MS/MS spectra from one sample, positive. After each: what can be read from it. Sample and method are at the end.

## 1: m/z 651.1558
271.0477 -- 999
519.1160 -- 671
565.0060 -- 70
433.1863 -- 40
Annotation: Losses from the precursor: C5H8O4 to 519.1160. Tentative formulas, best first: C26H35O17S+ 0.36. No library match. tR 5662 s. Energy setting: 35.

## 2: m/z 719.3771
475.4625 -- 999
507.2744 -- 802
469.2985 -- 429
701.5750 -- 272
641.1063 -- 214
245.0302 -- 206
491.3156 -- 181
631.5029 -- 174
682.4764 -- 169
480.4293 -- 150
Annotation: Tentative formulas, best first: C34H59N2O12S+ 0.19. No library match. tR 5665 s. Energy setting: 35.

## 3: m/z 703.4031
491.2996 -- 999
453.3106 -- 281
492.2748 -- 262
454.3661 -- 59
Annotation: Tentative formulas, best first: C33H60N4O10P+ 0.40. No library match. tR 5687 s. Energy setting: 35.

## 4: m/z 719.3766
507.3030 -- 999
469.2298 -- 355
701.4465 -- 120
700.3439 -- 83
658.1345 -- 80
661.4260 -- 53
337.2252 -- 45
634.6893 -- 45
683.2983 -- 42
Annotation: Tentative formulas, best first: C34H59N2O12S+ 0.09. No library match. tR 5716 s. Energy setting: 35.

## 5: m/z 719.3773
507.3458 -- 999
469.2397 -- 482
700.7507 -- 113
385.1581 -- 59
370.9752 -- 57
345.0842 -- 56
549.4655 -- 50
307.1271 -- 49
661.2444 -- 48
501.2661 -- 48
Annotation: Tentative formulas, best first: C34H59N2O12S+ 0.22. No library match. tR 5719 s. Energy setting: 35.

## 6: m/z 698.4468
501.3573 -- 999 [C31H49O5+ loss of C6H15NO6]
645.3336 -- 397
663.2547 -- 114
483.4349 -- 63
Annotation: Best ion formula, uncertain: C37H64NO11+. (p = 0.62). tR 5723 s. Energy setting: 35.

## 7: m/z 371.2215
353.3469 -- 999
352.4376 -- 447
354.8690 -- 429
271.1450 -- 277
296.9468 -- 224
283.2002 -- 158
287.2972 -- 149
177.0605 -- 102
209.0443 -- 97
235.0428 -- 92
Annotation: Best ion formula, uncertain: C23H31O4+. A better scan would help confirm this. Much of the strong signal is not assigned to this ion. tR 5728 s. Energy setting: 35.

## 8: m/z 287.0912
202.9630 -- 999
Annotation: Best ion formula, uncertain: C16H15O5+. A better scan would help confirm this. Much of the strong signal is not assigned to this ion. tR 5728 s. Energy setting: 35.

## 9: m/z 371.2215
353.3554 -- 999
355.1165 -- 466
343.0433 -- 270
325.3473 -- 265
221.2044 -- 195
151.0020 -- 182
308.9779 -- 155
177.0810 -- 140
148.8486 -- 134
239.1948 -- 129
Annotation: Best ion formula, uncertain: C23H31O4+. A better scan would help confirm this. Much of the strong signal is not assigned to this ion. tR 5730 s. Energy setting: 35.

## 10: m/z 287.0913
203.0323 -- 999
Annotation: Best ion formula, uncertain: C16H15O5+. A better scan would help confirm this. tR 5731 s. Energy setting: 35.

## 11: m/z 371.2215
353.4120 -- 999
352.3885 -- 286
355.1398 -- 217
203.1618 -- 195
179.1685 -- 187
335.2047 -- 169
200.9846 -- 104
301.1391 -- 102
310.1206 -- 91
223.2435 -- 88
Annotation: Best ion formula, uncertain: C23H31O4+. A better scan would help confirm this. Much of the strong signal is not assigned to this ion. tR 5732 s. Energy setting: 35.

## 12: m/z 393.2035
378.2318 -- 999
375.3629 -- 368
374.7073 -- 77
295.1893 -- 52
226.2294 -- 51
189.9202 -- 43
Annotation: Best ion formula, uncertain: C23H30NaO4+. This ion alone may not settle the call. Much of the strong signal is not assigned to this ion. tR 5735 s. Energy setting: 35.

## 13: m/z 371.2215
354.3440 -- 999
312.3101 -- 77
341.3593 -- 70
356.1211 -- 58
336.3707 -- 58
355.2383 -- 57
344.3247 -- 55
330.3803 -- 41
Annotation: Best ion formula, uncertain: C23H31O4+. A better scan would help confirm this. Much of the strong signal is not assigned to this ion. tR 5735 s. Energy setting: 35.

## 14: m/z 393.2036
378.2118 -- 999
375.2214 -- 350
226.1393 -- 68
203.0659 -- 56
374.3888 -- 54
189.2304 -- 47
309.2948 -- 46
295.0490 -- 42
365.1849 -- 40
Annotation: Best ion formula, uncertain: C23H30NaO4+. This ion alone may not settle the call. Much of the strong signal is not assigned to this ion. tR 5737 s. Energy setting: 35.

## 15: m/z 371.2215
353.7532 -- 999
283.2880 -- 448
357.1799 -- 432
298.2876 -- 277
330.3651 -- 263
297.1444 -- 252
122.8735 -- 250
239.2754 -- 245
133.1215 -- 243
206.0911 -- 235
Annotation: Best ion formula, uncertain: C23H31O4+. A better scan would help confirm this. Much of the strong signal is not assigned to this ion. tR 5737 s. Energy setting: 35.

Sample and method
Listed for the study as a whole: Petroselinum crispum, blank sample
Mass spectrometer: LTQ-FT (Thermo Fisher Scientific)
Sample metadata: treatment: greenhouse grown, 15N labeled; cultivar: Paramount; tissue: shoot
Data set: LC-MS analysis of parsley
Accession: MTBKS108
